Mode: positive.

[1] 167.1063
- Strong [30-100%]: 167.1063 [C10H15O2+ (precursor)]
- Medium [5-30%]: 79.0541 [C6H7+] 81.0698 [C6H9+] 84.9595 93.0697 [C7H9+] 97.0647 [C6H9O+] 107.0854 [C8H11+] 121.1009 125.0595 [C7H9O2+] 149.0596
Annotation: Composition C10H15O2+; not identified further. Confidence 1.00. tR 422 s.

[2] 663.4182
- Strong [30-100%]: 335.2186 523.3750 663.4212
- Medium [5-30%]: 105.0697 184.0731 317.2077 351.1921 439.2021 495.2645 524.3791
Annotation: Small ions: 105.0697 C8H9+. tR 436 s.

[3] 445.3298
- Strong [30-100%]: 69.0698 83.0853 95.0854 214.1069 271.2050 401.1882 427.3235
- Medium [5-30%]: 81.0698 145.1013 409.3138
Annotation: Small ions: 145.1013 C11H13+, 95.0854 C7H11+, 83.0853 C6H11+, 81.0698 C6H9+, 69.0698 C5H9+. tR 440 s.

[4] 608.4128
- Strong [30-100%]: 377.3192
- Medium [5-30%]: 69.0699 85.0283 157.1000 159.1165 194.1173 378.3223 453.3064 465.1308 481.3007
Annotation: Composition C34H58NO8+; not identified further. tR 449 s.

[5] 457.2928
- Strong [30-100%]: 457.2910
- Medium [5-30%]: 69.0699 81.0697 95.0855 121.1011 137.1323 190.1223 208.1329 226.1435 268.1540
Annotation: Tentative formulas, best first: C23H42ClN4O3+, score 0.11. Small ions: 137.1323 C10H17+, 95.0855 C7H11+, 81.0697 C6H9+, 69.0699 C5H9+. tR 452 s.

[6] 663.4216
- Strong [30-100%]: 335.2184 [C18H32NaO4+] 523.3748 [C32H52NaO4+] 663.4211 [C39H60NaO7+ (precursor)]
- Medium [5-30%]: 105.0697 [C8H9+] 163.0363 [C7H8NaO3+] 317.2078 [C18H30NaO3+] 336.2217 351.1920 [C21H28NaO3+] 524.3784
- Weak [0-5%]: 147.1165 [C11H15+]
Annotation: Tentative composition C39H60NaO7+. This ion alone may not settle the call. Confidence 0.73. tR 477 s.

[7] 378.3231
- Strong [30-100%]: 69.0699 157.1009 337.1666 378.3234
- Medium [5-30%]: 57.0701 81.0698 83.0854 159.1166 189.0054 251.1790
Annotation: Tentative composition C28H41+. What was isolated is the M+1 isotope of that ion. Confidence 0.54. tR 481 s.

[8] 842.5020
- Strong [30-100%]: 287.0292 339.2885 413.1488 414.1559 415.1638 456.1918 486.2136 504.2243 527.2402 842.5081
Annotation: Unknown. tR 485 s.

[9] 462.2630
- Strong [30-100%]: 95.0854 [C7H11+] 119.0854 [C9H11+] 123.1165 [C9H15+] 145.1010 [C11H13+] 159.1165 [C12H15+] 165.0545 [C9H9O3+] 201.1635 [C15H21+] 267.2103 [C20H27+] 335.1998 [C23H27O2+] 353.2104 [C23H29O3+]
Annotation: Ion C29H36NO4+, likely [M+H]+ of C29H35NO4; structure open. A better scan would help confirm this. Confidence 0.86. tR 491 s.
Structure candidates for C29H35NO4 [M+H]+, most likely first: Xenoacremone H, C=CC1C=CC2C3CC(C)CC(C)C3C3Oc4ccc(cc4)CC4(O)CC(C(=O)N4)C(=O)C1C23 0.16; C=CC1C=CC2C3C(Oc4ccc(cc4)CC4(O)CC(C(=O)N4)C(=O)C13)C1CCC(C)CC21C 0.05; Hirsutellone E, CC=CC1C=CC2C3CC(C)CCC3C3Oc4ccc(cc4)CC4(O)CC(C(=O)N4)C(=O)C1C23 0.04; not listed 0.75

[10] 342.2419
- Strong [30-100%]: 81.0697 [C6H9+] 95.0854 [C7H11+] 120.0442 [C7H6NO+] 121.1009 138.0547 [C7H8NO2+]
- Medium [5-30%]: 93.0698 [C7H9+] 107.0853 [C8H11+] 109.1011 [C8H13+] 149.1322 [C11H17+] 282.2784
Annotation: [M+H]+ of C22H31NO2; a weak lead is CC(C)=CCCC(C)=CCCC(C)=CCOC(=O)c1ccccc1N or something close to it. Confidence 0.51. tR 495 s.
Structure candidates for C22H31NO2 [M+H]+, most likely first: CC(C)=CCCC(C)=CCCC(C)=CCOC(=O)c1ccccc1N 0.37; CC(C)=CCCC(C)=CCCC(C)=CCNc1ccccc1C(=O)O 0.06; CC(C)=CCCC(C)=CCCC(C)=CCNc1ccc(C(=O)O)cc1 0.04; not listed 0.53

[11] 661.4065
- Strong [30-100%]: 333.2028 [C18H30NaO4+] 521.3591 [C32H50NaO4+] 661.4045 [C39H58NaO7+ (precursor)]
- Medium [5-30%]: 105.0698 [C8H9+] 315.1925 [C18H28NaO3+] 334.2061 522.3633
- Weak [0-5%]: 95.0853 [C7H11+] 163.0365 [C7H8NaO3+] 351.1931 [C21H28NaO3+]
Annotation: Ion C39H58NaO7+, likely [M+Na]+ of C39H58O7; structure open. Confidence 0.78. tR 501 s.

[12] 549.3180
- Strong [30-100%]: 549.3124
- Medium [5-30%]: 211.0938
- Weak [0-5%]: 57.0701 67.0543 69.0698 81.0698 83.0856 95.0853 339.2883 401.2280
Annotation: Small ions: 95.0853 C7H11+, 83.0856 C6H11+, 81.0698 C6H9+, 69.0698 C5H9+, 67.0543 C5H7+, 57.0701 C4H9+. tR 520 s.

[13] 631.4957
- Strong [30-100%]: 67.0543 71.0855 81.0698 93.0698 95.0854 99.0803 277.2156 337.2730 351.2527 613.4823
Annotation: Small ions: 99.0803 C6H11O+, 95.0854 C7H11+, 93.0698 C7H9+, 81.0698 C6H9+, 71.0855 C5H11+, 67.0543 C5H7+. tR 520 s.

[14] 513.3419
- Strong [30-100%]: 161.0593 [C10H9O2+] 163.0751 [C10H11O2+] 179.0700 [C10H11O3+] 181.0492 [C9H9O4+] 207.0648 [C11H11O4+] 209.0804 [C11H13O4+] 235.0596 [C12H11O5+] 253.0702 [C12H13O6+] 263.1273 [C15H19O4+]
- Medium [5-30%]: 225.0755 [C11H13O5+]
Annotation: Ion C28H49O8+, likely [M+H]+ of C28H48O8; structure open. Confidence 0.85. tR 523 s.

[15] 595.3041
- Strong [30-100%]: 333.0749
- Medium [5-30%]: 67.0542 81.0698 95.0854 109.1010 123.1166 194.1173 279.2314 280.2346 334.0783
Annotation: Tentative formulas, best first: C30H47N2O8S+, score 0.14. Small ions: 123.1166 C9H15+, 109.1010 C8H13+, 95.0854 C7H11+, 81.0698 C6H9+, 67.0542 C5H7+. tR 531 s.

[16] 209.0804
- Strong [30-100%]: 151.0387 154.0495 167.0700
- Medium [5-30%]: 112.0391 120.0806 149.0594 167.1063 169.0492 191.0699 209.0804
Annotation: Losses from the precursor: H2O to 191.0699, C2H2O to 167.0700, C2H4O2 to 149.0594. Small ions: 169.0492 C8H9O4+, 154.0495 C7H8NO3+. tR 532 s.

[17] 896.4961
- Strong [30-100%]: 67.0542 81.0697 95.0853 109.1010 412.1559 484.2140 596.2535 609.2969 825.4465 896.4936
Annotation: Small ions: 109.1010 C8H13+, 95.0853 C7H11+, 81.0697 C6H9+, 67.0542 C5H7+. tR 533 s.

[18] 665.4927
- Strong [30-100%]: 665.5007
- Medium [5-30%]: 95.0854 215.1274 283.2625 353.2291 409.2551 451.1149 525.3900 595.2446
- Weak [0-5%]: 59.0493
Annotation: Small ions: 95.0854 C7H11+, 59.0493 C3H7O+. tR 535 s.

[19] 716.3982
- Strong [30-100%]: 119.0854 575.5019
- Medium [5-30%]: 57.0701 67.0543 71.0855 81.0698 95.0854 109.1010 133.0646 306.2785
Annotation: Small ions: 119.0854 C9H11+, 109.1010 C8H13+, 95.0854 C7H11+, 81.0698 C6H9+, 71.0855 C5H11+, 67.0543 C5H7+, 57.0701 C4H9+. tR 554 s.

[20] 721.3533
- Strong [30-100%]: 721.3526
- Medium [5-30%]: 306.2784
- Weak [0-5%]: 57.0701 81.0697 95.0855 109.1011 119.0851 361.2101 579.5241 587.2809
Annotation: Small ions: 119.0851 C9H11+, 109.1011 C8H13+, 95.0855 C7H11+, 81.0697 C6H9+, 57.0701 C4H9+. tR 555 s.

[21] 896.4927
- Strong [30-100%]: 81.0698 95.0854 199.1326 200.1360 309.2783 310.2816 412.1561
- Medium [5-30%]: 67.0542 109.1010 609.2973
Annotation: Small ions: 109.1010 C8H13+, 95.0854 C7H11+, 81.0698 C6H9+, 67.0542 C5H7+. tR 556 s.

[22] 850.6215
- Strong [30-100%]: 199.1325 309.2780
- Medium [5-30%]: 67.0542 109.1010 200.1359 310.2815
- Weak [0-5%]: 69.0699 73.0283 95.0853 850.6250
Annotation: Small ions: 109.1010 C8H13+, 67.0542 C5H7+. tR 559 s.

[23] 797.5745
- Strong [30-100%]: 184.0730 339.2884
- Medium [5-30%]: 67.0542 [C5H7+] 81.0697 [C6H9+] 95.0853 [C7H11+] 109.1010 [C8H13+] 121.1009 135.1166 [C10H15+] 261.2208 [C18H29O+] 335.2572
Annotation: Tentative composition C42H83N2NaO8P+. This ion alone may not settle the call. Confidence 0.53. tR 567 s.

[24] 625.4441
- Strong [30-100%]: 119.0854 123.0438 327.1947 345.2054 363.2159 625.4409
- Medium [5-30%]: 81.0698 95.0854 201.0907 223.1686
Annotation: Tentative formulas, best first: C39H61O6+, score 0.67. The first would be C39H60O6 as [M+H]+. Under C39H61O6+: assigned ions: 363.2159 C21H31O5+, 345.2054 C21H29O4+, 327.1947 C21H27O3+, 223.1686 C14H23O2+, 201.0907 C13H13O2+, 123.0438 C7H7O2+, 119.0854 C9H11+, 95.0854 C7H11+, 81.0698 C6H9+. tR 570 s.

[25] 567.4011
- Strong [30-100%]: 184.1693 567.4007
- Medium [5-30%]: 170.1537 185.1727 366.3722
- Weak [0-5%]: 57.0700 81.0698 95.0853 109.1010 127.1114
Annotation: Small ions: 170.1537 C10H20NO+, 127.1114 C8H15O+, 95.0853 C7H11+, 57.0700 C4H9+. tR 572 s.

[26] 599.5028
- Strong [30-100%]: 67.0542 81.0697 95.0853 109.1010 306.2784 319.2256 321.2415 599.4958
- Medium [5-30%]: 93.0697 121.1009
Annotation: Tentative formulas, best first: C39H67O4+, score 0.76. The first would be C39H66O4 as [M+H]+. Under C39H67O4+: peaks explained: 321.2415 C20H33O3+, 319.2256 C20H31O3+, 109.1010 C8H13+, 95.0853 C7H11+, 93.0697 C7H9+, 81.0697 C6H9+, 67.0542 C5H7+. tR 585 s.

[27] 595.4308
- Strong [30-100%]: 315.1923 [C18H28NaO3+] 595.4330 [C36H60NaO5+ (precursor)]
- Medium [5-30%]: 67.0542 [C5H7+] 81.0698 [C6H9+] 95.0854 [C7H11+] 109.1011 [C8H13+] 114.0547 194.1173 279.2308 [C18H31O2+] 316.1949
Annotation: Tentative composition C36H60NaO5+. This ion alone may not settle the call. Confidence 0.56. tR 595 s.

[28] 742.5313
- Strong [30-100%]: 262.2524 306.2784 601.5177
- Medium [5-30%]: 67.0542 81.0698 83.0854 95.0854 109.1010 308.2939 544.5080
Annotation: Small ions: 109.1010 C8H13+, 95.0854 C7H11+, 83.0854 C6H11+, 81.0698 C6H9+, 67.0542 C5H7+. tR 596 s.

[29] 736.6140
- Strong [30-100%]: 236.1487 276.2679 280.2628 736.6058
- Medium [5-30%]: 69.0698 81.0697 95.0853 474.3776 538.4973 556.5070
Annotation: Small ions: 95.0853 C7H11+, 81.0697 C6H9+, 69.0698 C5H9+. tR 597 s.

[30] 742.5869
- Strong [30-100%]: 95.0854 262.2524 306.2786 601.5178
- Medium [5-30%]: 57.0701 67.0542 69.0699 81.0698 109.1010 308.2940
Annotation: Small ions: 109.1010 C8H13+, 95.0854 C7H11+, 81.0698 C6H9+, 69.0699 C5H9+, 67.0542 C5H7+, 57.0701 C4H9+. tR 602 s.

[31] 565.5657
- Strong [30-100%]: 184.1692 [C11H22NO+] 282.2782 [C18H36NO+] 310.3094 [C20H40NO+]
- Medium [5-30%]: 281.2946 [C18H37N2+] 283.2817 299.3050 [C18H39N2O+] 309.3257 [C20H41N2+] 311.3133 327.3362 [C20H43N2O+] 565.5643 [C36H73N2O2+ (precursor)]
Annotation: [M+H]+ of C36H72N2O2; probably N-[2-(hexadecanoylamino)ethyl]octadecanamide, CCCCCCCCCCCCCCCCCC(=O)NCCNC(=O)CCCCCCCCCCCCCCC or a near isomer. Class: Fatty Acyls. Confidence 0.73. tR 606 s.
Structure candidates for C36H72N2O2 [M+H]+, most likely first: N-[2-(hexadecanoylamino)ethyl]octadecanamide, CCCCCCCCCCCCCCCCCC(=O)NCCNC(=O)CCCCCCCCCCCCCCC 0.73; not listed 0.27

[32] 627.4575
- Strong [30-100%]: 469.4001 [C30H54NaO2+] 627.4568 [C37H64NaO6+ (precursor)]
- Medium [5-30%]: 81.0697 [C6H9+] 95.0854 [C7H11+] 109.1009 [C8H13+] 163.0361 [C7H8NaO3+] 261.2207 [C18H29O+] 313.2727 [C19H37O3+] 335.2569 [C21H35O3+] 609.4453
Annotation: Ion C37H64NaO6+, likely [M+Na]+ of C37H64O6; structure open. This ion alone may not settle the call. Confidence 0.87. tR 609 s.

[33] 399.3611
- Strong [30-100%]: 97.0647 [C6H9O+] 109.0647 [C7H9O+] 399.3613 [C28H47O+ (precursor)]
- Medium [5-30%]: 71.0855 [C5H11+] 81.0698 [C6H9+] 95.0854 [C7H11+] 109.1010 [C8H13+] 123.0801 [C8H11O+] 201.1632 [C15H21+] 381.3499 [C28H45+]
Annotation: [M+H]+ of C28H46O; best candidate, uncertain: campest-4-en-3-one, CC(C)C(C)CCC(C)C1CCC2C3CCC4=CC(=O)CCC4(C)C3CCC12C. Confidence 0.69. tR 629 s.
Structure candidates for C28H46O [M+H]+, most likely first: campest-4-en-3-one, CC(C)C(C)CCC(C)C1CCC2C3CCC4=CC(=O)CCC4(C)C3CCC12C 0.69; CCC(C)CCCC(C)C1CCC2C3CCC4=CC(=O)CCC4(C)C3CCC12C 0.03; not listed 0.28

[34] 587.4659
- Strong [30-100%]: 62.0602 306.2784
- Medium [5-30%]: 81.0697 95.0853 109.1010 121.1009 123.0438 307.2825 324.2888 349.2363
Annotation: Tentative composition C37H63O5+. A better scan would help confirm this. tR 647 s.

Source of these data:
Organism or sample type: Alternaria
MS platform: Q Exactive
Study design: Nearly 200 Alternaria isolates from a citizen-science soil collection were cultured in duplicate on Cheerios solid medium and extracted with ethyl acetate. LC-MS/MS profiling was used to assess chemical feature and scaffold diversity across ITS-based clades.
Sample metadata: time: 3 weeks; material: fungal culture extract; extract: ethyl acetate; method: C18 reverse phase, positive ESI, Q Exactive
Dataset: Chemical and Genetic Fungal Diversity
